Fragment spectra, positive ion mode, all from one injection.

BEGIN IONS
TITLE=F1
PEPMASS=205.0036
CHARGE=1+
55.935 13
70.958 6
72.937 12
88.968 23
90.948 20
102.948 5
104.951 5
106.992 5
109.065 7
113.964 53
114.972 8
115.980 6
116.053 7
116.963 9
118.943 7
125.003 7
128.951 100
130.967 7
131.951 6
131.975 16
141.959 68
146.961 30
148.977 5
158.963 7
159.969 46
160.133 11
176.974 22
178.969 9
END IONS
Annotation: Likely inorganic or metal-containing ion. Retention time: 0.9 min.

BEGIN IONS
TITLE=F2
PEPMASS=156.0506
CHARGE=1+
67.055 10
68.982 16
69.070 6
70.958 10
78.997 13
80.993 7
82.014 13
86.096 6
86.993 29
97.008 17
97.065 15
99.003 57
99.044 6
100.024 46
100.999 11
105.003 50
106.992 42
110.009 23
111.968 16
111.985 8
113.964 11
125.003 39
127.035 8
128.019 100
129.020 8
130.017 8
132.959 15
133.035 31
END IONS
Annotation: Precursor loses C2H4 to 128.019, C2H6O to 110.009. No confident formula. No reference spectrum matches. Retention time: 0.9 min.

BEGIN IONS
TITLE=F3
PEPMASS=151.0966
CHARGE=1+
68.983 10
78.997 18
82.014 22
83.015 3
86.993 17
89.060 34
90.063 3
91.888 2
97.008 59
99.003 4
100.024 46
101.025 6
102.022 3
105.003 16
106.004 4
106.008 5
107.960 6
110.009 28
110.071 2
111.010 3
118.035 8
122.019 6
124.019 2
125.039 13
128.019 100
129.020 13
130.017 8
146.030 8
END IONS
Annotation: Likely formula C6H14O4 ([M+H]+, ion C6H15O4+). Much of the strong signal is not assigned to this ion. Retention time: 0.9 min.

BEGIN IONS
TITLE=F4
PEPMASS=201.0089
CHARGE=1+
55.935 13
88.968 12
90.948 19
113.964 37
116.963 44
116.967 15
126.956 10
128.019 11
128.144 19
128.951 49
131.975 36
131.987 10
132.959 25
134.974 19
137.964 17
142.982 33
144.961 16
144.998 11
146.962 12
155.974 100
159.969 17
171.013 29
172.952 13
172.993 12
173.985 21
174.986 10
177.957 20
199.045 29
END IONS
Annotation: Likely inorganic or metal-containing ion. Retention time: 0.9 min.

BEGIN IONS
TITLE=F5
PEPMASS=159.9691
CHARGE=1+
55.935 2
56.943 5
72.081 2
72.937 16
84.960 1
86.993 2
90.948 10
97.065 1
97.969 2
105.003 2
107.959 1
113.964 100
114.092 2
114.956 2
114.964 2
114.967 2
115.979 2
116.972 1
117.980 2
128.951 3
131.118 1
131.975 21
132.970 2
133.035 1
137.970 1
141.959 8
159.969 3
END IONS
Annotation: Likely inorganic or metal-containing ion. Retention time: 0.9 min.

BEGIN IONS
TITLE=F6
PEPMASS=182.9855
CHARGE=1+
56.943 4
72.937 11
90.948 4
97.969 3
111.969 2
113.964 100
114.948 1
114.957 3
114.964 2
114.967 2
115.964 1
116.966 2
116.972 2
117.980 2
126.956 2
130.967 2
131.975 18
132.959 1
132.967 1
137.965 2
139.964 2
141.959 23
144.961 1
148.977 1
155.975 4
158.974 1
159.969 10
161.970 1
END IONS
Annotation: Likely inorganic or metal-containing ion. Retention time: 1.0 min.

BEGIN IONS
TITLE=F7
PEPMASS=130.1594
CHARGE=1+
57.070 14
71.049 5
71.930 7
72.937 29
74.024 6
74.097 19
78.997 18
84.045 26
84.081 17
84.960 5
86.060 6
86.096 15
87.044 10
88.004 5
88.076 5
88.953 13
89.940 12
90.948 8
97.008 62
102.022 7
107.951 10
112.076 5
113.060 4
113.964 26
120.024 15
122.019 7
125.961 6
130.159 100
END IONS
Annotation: Composition C8H20N+; not identified further. A better scan would help confirm this. Much of the strong signal is not assigned to this ion. Retention time: 1.0 min.

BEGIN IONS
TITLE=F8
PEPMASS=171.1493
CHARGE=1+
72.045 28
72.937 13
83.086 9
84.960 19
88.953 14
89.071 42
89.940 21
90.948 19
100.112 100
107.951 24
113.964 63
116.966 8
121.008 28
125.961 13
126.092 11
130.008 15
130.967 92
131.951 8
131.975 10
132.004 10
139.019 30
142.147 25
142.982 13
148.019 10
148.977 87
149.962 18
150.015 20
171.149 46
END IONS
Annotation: Likely formula C9H18N2O ([M+H]+, ion C9H19N2O+). Much of the strong signal is not assigned to this ion. Retention time: 1.1 min.

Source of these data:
MS platform: Q Exactive
Study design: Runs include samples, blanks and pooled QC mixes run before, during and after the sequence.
Title: Laboratory UC Berkeley Metabolomics
MassIVE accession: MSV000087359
